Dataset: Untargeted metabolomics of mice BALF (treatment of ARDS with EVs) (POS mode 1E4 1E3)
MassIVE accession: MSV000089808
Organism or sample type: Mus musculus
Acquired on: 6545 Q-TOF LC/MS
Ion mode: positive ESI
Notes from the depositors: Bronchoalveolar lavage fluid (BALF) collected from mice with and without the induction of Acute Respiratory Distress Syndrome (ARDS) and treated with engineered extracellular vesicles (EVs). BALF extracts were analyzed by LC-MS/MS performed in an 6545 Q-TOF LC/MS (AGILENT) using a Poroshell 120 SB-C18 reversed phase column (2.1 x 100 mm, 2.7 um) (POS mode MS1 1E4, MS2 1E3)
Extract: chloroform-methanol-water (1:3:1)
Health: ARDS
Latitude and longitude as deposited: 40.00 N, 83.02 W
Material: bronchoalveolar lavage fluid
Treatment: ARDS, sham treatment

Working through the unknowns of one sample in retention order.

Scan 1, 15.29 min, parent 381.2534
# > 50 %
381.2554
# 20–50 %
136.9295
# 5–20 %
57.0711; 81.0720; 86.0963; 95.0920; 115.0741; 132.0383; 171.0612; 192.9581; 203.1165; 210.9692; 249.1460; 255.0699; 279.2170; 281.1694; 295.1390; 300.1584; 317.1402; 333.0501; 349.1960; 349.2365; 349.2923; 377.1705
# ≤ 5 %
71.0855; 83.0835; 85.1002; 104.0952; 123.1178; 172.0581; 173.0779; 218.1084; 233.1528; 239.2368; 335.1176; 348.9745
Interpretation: Not annotated.

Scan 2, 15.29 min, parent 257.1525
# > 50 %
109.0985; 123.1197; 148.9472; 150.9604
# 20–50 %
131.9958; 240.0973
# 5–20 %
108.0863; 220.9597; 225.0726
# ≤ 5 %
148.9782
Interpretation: Composition C15H22NaO2+; not identified further. This ion alone may not settle the call. Some main peaks are unassigned, so the spectrum may be mixed.

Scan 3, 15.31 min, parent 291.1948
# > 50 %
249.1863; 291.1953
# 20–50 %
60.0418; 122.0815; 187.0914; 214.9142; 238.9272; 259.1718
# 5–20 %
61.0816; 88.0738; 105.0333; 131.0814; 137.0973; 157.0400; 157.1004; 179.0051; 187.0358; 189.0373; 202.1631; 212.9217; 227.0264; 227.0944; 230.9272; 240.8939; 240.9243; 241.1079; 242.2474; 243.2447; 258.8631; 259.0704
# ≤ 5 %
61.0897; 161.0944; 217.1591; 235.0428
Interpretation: Ion formula probably C16H28NaO3+. This ion alone may not settle the call. Some main peaks are unassigned, so the spectrum may be mixed.

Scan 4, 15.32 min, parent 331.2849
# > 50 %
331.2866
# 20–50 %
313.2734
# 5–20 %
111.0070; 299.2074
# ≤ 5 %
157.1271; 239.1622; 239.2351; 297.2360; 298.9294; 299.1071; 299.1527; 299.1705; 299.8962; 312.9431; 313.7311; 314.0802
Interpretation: Likely the lipid MG 16:0 (C19H38O4, [M+H]+). Confidence 0.76.
Assigned peaks: 331.2866 C19H39O4+ precursor | 313.2734 C19H37O3+ (loss of H2O)

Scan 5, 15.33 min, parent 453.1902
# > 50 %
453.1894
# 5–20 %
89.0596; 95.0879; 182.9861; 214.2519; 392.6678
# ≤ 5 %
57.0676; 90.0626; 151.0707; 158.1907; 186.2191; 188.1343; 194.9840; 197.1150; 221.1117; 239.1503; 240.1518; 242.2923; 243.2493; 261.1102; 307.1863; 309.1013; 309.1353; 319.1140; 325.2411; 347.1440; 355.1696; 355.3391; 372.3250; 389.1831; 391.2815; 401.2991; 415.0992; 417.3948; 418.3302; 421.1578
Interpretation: No confident match or formula.

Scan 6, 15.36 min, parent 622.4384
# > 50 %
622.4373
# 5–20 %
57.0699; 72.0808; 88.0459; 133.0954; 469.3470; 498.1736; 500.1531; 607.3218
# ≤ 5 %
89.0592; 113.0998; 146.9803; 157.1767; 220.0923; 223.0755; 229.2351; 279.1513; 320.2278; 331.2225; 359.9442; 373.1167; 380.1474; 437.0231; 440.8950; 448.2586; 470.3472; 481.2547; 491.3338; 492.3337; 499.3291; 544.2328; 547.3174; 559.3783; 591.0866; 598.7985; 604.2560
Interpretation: No annotation.

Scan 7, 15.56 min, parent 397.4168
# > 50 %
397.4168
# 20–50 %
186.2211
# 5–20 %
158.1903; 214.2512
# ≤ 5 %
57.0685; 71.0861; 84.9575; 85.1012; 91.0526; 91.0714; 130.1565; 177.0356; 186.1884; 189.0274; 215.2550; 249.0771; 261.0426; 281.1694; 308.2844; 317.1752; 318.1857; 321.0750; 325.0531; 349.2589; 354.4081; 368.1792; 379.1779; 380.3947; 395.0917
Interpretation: Ion formula probably C25H53N2O+. This scan alone may not settle the call. Confidence 0.80.
Assigned peaks: 397.4168 C25H53N2O+ precursor | 186.2211 C12H28N+ | 158.1903 C10H24N+ | 85.1012 C6H13+ | 71.0861 C5H11+
Candidates for C25H52N2O [M+H]+, with the chance of each: 1,3-didodecylurea, CCCCCCCCCCCCNC(=O)NCCCCCCCCCCCC 20% | 22-methyltricosylurea, CC(C)CCCCCCCCCCCCCCCCCCCCCNC(N)=O 10% | 1-decyl-3-tetradecylurea, CCCCCCCCCCCCCCNC(=O)NCCCCCCCCCC 4% | tetracosylurea, CCCCCCCCCCCCCCCCCCCCCCCCNC(N)=O 4% | something else 62%

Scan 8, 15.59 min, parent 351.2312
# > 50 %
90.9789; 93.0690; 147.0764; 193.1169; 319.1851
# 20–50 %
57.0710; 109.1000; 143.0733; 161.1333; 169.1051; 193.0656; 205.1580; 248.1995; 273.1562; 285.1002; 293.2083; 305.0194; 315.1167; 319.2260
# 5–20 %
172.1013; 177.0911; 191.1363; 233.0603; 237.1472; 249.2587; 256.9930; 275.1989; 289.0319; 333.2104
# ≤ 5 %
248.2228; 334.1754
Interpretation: Composition C22H32NaO2+; not identified further. This ion alone may not settle the call.

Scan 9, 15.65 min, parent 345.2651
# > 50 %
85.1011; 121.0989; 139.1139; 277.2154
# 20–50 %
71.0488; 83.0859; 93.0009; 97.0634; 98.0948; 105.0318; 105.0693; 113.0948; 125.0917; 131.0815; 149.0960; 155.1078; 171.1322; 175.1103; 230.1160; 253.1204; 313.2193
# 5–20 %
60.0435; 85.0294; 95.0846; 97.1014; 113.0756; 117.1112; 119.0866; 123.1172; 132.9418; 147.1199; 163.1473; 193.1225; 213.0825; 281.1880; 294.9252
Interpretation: Ion formula probably C19H37O5+.

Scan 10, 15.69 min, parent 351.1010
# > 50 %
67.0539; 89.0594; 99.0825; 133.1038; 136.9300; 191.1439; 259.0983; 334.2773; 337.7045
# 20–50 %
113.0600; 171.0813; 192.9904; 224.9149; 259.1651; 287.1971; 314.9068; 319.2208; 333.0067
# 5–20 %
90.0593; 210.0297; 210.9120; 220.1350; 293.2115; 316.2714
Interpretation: Candidate ion formulas, none certain: C16H19N2O5S+ 0.08.

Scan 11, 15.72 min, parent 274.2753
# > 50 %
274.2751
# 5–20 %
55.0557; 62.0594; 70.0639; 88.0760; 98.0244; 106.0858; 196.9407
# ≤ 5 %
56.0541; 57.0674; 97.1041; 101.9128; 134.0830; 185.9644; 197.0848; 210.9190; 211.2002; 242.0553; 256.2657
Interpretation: C16H36NO2+; most likely C16H35NO2 as [M+H]+. No structure assigned.

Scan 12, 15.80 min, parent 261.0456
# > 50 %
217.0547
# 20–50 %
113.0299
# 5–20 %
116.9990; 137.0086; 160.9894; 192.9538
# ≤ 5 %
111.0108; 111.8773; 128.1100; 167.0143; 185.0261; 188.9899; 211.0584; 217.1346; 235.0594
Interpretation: Reads as calcium adduct ion (CaC12H13O4+). Confidence 0.82.

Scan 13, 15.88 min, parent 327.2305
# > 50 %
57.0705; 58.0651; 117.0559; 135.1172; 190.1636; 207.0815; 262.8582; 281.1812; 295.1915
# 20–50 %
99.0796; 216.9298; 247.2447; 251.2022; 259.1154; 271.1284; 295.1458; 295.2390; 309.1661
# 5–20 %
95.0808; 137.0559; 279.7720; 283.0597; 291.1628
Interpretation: Composition C20H32NaO2+; not identified further. This ion alone may not settle the call. Some main peaks are unassigned, so the spectrum may be mixed.

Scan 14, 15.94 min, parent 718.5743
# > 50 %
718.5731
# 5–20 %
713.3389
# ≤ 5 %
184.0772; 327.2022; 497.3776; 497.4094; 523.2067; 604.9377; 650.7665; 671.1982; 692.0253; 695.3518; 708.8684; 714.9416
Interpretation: Ion formula probably C40H81NO7P+.

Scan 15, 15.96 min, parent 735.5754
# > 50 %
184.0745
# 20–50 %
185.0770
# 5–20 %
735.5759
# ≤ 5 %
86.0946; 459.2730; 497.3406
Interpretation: Candidate ion formulas, none certain: C39H79N2O10+ 0.08.

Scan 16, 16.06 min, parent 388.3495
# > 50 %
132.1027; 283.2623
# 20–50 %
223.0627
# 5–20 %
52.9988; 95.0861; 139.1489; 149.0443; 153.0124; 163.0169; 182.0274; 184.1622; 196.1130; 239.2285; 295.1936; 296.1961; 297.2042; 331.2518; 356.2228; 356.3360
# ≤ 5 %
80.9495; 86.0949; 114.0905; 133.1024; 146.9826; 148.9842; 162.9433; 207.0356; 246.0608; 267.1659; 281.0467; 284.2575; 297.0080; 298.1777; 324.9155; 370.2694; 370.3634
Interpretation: No annotation.
